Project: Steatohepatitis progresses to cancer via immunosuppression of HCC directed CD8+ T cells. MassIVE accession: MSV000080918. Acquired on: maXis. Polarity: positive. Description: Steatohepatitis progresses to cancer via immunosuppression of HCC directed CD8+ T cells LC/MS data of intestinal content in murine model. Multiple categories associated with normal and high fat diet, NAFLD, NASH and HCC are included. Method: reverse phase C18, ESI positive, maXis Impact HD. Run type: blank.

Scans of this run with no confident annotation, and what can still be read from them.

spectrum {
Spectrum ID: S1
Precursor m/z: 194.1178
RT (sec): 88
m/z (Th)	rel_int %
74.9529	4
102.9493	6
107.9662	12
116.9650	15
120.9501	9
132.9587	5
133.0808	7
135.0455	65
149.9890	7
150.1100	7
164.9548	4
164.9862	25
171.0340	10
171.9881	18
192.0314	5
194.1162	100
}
Best ion formula, uncertain: C11H16NO2+.

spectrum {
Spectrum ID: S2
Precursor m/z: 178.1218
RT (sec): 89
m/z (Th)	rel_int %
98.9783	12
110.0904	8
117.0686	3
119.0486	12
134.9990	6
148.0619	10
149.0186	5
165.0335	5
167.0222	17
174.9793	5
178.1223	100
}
Best ion formula, uncertain: C11H16NO+. A better scan would help confirm this.

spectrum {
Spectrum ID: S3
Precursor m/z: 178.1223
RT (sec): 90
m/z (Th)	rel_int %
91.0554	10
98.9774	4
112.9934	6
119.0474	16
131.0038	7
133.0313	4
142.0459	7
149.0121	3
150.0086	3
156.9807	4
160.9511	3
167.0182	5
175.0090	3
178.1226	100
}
Best ion formula, uncertain: C11H16NO+.

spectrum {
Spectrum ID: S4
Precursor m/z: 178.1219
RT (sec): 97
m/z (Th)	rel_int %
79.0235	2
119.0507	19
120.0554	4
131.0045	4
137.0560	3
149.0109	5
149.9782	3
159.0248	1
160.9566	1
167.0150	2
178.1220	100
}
Ion formula C11H16NO+; adduct and structure open. A better scan would help confirm this.

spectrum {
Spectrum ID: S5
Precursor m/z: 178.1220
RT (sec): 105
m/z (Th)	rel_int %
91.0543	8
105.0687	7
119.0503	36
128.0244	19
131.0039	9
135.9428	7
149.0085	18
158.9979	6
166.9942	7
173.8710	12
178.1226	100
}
Ion formula C11H16NO+; adduct and structure open.

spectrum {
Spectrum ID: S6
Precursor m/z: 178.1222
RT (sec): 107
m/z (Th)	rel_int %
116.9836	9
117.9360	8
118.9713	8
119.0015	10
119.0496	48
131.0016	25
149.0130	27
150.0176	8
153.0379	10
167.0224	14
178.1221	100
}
Ion formula C11H16NO+; adduct and structure open. A better scan would help confirm this.

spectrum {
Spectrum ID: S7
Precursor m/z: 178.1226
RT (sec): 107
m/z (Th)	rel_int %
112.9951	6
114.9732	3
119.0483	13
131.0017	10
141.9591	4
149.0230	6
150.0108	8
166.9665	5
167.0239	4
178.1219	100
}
Best ion formula, uncertain: C11H16NO+.

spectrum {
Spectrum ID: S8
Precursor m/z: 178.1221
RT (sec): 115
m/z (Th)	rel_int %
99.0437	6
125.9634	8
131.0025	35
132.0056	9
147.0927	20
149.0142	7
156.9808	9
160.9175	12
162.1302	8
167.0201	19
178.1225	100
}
Ion formula C11H16NO+; adduct and structure open. A better scan would help confirm this.

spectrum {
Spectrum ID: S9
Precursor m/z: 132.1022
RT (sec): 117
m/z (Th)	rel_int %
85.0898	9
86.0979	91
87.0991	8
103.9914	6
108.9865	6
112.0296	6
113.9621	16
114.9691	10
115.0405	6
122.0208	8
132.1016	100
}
Tentatively Leucine, CC(C)CC(N)C(=O)O or a related isomer (C6H13NO2, [M+H]+). Class: Carboxylic acids and derivatives. A better scan would help confirm this.
Chance of each structure for C6H13NO2 [M+H]+: 0.60 Leucine, CC(C)CC(N)C(=O)O | 0.05 Isoleucine, CCC(C)C(N)C(=O)O | 0.35 not listed
Fragment ions: 132.1016: C6H14NO2+ precursor | 86.0979: C5H12N+ loss of CH2O2

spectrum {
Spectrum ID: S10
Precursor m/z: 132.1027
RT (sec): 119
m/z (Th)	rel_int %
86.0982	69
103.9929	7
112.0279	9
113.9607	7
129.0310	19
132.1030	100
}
Best ion formula, uncertain: C6H14NO2+.

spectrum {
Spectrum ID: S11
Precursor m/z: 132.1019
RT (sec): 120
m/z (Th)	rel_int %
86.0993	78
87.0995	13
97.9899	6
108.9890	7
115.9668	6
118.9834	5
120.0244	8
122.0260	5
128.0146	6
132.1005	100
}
Ion formula C6H14NO2+; adduct and structure open. A better scan would help confirm this.

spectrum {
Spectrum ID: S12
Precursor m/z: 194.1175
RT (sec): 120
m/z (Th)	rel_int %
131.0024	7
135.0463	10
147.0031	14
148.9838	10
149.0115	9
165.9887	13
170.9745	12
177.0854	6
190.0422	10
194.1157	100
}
Best ion formula, uncertain: C11H16NO2+. A better scan would help confirm this.

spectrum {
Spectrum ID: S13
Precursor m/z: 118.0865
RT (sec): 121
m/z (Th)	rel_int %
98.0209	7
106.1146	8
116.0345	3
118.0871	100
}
Best ion formula, uncertain: C5H12NO2+.

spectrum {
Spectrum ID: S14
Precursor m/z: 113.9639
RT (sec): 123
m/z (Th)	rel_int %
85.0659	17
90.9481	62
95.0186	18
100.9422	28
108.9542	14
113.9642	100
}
Probably not a sample metabolite as such: iron adduct ion, FeC2H4NO+. A better scan would help confirm this.

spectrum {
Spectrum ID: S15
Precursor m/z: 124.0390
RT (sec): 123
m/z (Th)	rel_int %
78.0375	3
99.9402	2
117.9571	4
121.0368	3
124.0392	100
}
Best ion formula, uncertain: C6H6NO2+.

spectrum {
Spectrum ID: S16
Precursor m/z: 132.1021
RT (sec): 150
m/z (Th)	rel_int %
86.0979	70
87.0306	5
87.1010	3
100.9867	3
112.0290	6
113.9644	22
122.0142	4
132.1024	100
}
Tentatively Leucine, CC(C)CC(N)C(=O)O or a related isomer (C6H13NO2, [M+H]+).
Chance of each structure for C6H13NO2 [M+H]+: 0.60 Leucine, CC(C)CC(N)C(=O)O | 0.07 Isoleucine, CCC(C)C(N)C(=O)O | 0.33 not listed
Fragment ions: 132.1024: C6H14NO2+ precursor | 86.0979: C5H12N+ loss of CH2O2

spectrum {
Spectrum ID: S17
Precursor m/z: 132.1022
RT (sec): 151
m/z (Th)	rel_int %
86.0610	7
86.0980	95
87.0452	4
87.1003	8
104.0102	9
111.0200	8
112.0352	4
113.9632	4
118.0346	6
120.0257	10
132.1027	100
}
Tentatively Leucine, CC(C)CC(N)C(=O)O or a related isomer (C6H13NO2, [M+H]+). Class: Carboxylic acids and derivatives. A better scan would help confirm this.
Chance of each structure for C6H13NO2 [M+H]+: 0.57 Leucine, CC(C)CC(N)C(=O)O | 0.06 Isoleucine, CCC(C)C(N)C(=O)O | 0.37 not listed
Fragment ions: 132.1027: C6H14NO2+ precursor | 86.0980: C5H12N+ loss of CH2O2 | 86.0610: C4H8NO+ loss of C2H6O

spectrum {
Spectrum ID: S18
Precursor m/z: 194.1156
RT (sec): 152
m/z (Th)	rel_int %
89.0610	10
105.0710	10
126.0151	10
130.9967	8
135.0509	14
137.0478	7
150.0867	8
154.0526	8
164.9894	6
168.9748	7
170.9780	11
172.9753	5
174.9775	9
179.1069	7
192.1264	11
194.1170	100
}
Best ion formula, uncertain: C11H16NO2+. A better scan would help confirm this.

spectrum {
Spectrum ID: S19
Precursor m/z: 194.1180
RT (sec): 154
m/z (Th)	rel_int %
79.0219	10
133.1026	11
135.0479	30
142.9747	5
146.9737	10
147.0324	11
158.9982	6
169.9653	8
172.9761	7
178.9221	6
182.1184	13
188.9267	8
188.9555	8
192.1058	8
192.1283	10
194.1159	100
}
Ion formula C11H16NO2+; adduct and structure open. A better scan would help confirm this.
